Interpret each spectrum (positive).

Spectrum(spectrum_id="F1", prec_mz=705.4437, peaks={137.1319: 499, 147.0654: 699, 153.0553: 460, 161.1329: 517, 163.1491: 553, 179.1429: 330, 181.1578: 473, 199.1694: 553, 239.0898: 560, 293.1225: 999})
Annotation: Ion C36H65O13+, likely [M+H]+ of C36H64O13; structure open. Another ion of the same compound would help confirm this. tR 7.9 min.
Annotated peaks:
137.1319 C10H17+
147.0654 C6H11O4+
153.0553 C8H9O3+
161.1329 C12H17+
179.1429 C12H19O+
181.1578 C12H21O+
199.1694 C12H23O2+
239.0898 C12H15O5+
293.1225 C12H21O8+

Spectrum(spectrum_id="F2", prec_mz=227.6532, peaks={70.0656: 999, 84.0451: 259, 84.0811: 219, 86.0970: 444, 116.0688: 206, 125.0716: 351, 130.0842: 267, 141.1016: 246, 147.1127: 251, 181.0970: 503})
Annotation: Unassigned. tR 0.6 min.

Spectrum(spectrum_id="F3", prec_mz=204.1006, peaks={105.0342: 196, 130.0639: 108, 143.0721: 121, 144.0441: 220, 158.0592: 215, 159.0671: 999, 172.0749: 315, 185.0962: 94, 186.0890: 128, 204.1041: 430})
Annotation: Ion C12H14NO2+, likely [M+H]+ of C12H13NO2; structure open. tR 3.5 min.
Annotated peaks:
105.0342 C7H5O+
130.0639 C9H8N+
143.0721 C10H9N+•
144.0441 C9H6NO+
158.0592 C10H8NO+
159.0671 C10H9NO+•
172.0749 C11H10NO+

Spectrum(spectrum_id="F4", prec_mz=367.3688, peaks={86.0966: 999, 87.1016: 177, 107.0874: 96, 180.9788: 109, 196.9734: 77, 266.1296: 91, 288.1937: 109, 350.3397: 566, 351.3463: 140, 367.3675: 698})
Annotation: A weak lead: FA 18:1 amide of cadaverine, C23H46N2O, [M+H]+. tR 6.5 min.
Annotated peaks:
86.0966 C5H12N+
350.3397 C23H44NO+
367.3675 precursor

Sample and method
Sample origin: Pseudomonas aeruginosa
MS platform: impact
Preparation in this study: Cultures disrupted, extracted with 1:1 ethyl acetate/methanol, dried, resuspended in methanol with glycocholic acid; Bruker Maxis II qTOF, C18 column, 9 min water-acetonitrile gradient, positive ESI data-dependent MS/MS.
This injection: setting: static 24-well plate, 37 C; medium: LB; time: 72 h; strain: PAO1
Project: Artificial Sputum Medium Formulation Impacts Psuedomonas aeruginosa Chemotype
